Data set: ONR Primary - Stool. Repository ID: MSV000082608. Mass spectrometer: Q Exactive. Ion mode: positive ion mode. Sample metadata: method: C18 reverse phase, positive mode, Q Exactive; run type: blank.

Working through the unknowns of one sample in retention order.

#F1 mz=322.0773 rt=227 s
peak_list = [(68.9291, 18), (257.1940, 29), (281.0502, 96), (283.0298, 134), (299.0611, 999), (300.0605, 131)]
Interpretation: Likely siloxane background ion. Confidence 0.95.

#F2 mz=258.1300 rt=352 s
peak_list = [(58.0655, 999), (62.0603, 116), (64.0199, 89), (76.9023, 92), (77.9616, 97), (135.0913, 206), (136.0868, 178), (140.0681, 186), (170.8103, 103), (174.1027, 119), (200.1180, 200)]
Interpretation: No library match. No formula scored well.

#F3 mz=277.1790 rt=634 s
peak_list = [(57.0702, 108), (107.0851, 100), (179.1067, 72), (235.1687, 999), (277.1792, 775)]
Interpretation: [M+H]+ of C17H24O3; a weak lead is (2,6-ditert-butyl-4-formylphenyl) acetate, CC(=O)Oc1c(C(C)(C)C)cc(C=O)cc1C(C)(C)C or something close to it. Confidence 0.51.
Fragment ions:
- m/z 57.0702 C4H9+
- m/z 107.0851 C8H11+ loss of C9H14O3
- m/z 179.1067 C11H15O2+ loss of C6H10O
- m/z 235.1687 C15H23O2+ loss of C2H2O
- m/z 277.1792 precursor
Possible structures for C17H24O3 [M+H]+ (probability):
- (2,6-ditert-butyl-4-formylphenyl) acetate, CC(=O)Oc1c(C(C)(C)C)cc(C=O)cc1C(C)(C)C: 0.38
- (2,4-ditert-butyl-6-formylphenyl) acetate, CC(=O)Oc1c(C=O)cc(C(C)(C)C)cc1C(C)(C)C: 0.05
- (3,6-ditert-butyl-2-formylphenyl) acetate, CC(=O)Oc1c(C(C)(C)C)ccc(C(C)(C)C)c1C=O: 0.03
- CC(=O)OC=C1C=C(C(C)(C)C)C(=O)C(C(C)(C)C)=C1: 0.03
- something else: 0.51

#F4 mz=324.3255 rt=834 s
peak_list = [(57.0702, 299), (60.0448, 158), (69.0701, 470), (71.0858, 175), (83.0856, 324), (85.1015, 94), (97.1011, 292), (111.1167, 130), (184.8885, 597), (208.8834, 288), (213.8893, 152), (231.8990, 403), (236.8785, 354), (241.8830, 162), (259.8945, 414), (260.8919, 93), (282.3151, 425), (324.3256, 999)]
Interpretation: The ion is C21H42NO+. A better scan would help confirm this.
